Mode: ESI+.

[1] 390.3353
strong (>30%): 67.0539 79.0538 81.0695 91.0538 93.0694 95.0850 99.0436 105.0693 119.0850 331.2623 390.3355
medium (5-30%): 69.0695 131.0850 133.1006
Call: Assigned ions: 99.0436 C5H7O2+, 91.0538 C7H7+. Likely the lipid FA 20:4 ester of choline (C25H44NO2, [M]+). Estimated probability 0.72. RT = 747 s

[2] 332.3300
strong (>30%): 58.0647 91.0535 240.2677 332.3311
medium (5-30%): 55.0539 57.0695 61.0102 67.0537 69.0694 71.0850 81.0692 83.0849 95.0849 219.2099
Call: Candidate ion formulas, none certain: C23H42N+ (score 0.84, explains 88%). If C23H42N+: fragments: 240.2677 C16H34N+, 91.0535 C7H7+, 83.0849 C6H11+, 69.0694 C5H9+, 58.0647 C3H8N+, 57.0695 C4H9+. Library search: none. RT = 746 s

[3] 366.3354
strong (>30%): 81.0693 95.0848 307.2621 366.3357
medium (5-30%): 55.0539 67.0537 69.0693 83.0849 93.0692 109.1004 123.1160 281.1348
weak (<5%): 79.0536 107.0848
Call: Neutral losses: C3H9N to 307.2621. Tentatively the lipid FA 18:2 ester of choline (C23H44NO2, [M]+). Estimated probability 0.65. RT = 747 s

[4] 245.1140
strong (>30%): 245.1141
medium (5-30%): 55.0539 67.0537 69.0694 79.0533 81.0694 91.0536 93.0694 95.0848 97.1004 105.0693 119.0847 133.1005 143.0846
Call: C13H18NaO3+; most likely C13H18O3 as [M+Na]+. No structure assigned. Estimated probability 0.82. RT = 745 s.
Candidates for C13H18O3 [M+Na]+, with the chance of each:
- 2-Hydroxyibuprofen, CC(C(=O)O)c1ccc(CC(C)(C)O)cc1: 0.11
- CC(C)=CC1(C)C2OC(=O)C1(C)C(=O)C2C: 0.05
- Annuionone B, CC(=O)C=CC1C2(C)COC1(C)CC(=O)C2: 0.04
- something else: 0.80

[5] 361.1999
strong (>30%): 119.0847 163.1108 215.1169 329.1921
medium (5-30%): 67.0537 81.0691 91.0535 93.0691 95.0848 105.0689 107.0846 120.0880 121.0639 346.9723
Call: Small ions: 163.1108 C11H15O+, 121.0639 C8H9O+, 119.0847 C9H11+, 105.0689 C8H9+, 95.0848 C7H11+, 93.0691 C7H9+, 91.0535 C7H7+, 81.0691 C6H9+. Often a marker: 91.0535 (benzyl or tropylium); isomers are possible. No confident formula. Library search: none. RT = 746 s

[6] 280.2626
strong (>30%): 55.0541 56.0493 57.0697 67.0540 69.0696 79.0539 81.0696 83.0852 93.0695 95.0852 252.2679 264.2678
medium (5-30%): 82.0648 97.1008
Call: Neutral losses: CO to 252.2679. Fragments: 252.2679 C17H34N+, 81.0696 C6H9+, 69.0696 C5H9+, 67.0540 C5H7+, 56.0493 C3H6N+, 55.0541 C4H7+. Tentatively the lipid SPB 18:2;O2 (C18H35NO2, [M+H-H2O]+). Estimated probability 0.64. RT = 746 s

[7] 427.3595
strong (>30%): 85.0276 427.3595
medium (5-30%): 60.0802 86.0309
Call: Composition C25H48NO4+; not identified further. Likely class: Fatty Acyls. The selected precursor is its M+1 isotope peak. Estimated probability 0.97. RT = 748 s

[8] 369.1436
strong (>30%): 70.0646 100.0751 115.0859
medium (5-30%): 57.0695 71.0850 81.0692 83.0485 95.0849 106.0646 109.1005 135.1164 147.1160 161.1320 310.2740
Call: C20H21N2O5+; most likely C20H20N2O5 as [M+H]+. No structure assigned. Likely class: Carboxylic acids and derivatives. A better scan would help confirm this. Estimated probability 0.88. RT = 746 s.
Candidates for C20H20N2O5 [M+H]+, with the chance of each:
- O=C(O)CC(N=Cc1ccccc1)C(=O)NC(Cc1ccccc1)C(=O)O (in silico): 0.11
- O=C(O)CC1NC(c2ccccc2)N(C(Cc2ccccc2)C(=O)O)C1=O (in silico): 0.04
- something else: 0.85

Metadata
Organism or sample type: Homo sapiens
Instrument: Orbitrap Fusion Lumos
Run details: group: suite 3 material C; method: C18 HSS T3, positive mode; extract: cold ethanol protein precipitation; material: plasma (NIST RM 8231 suite)
Study: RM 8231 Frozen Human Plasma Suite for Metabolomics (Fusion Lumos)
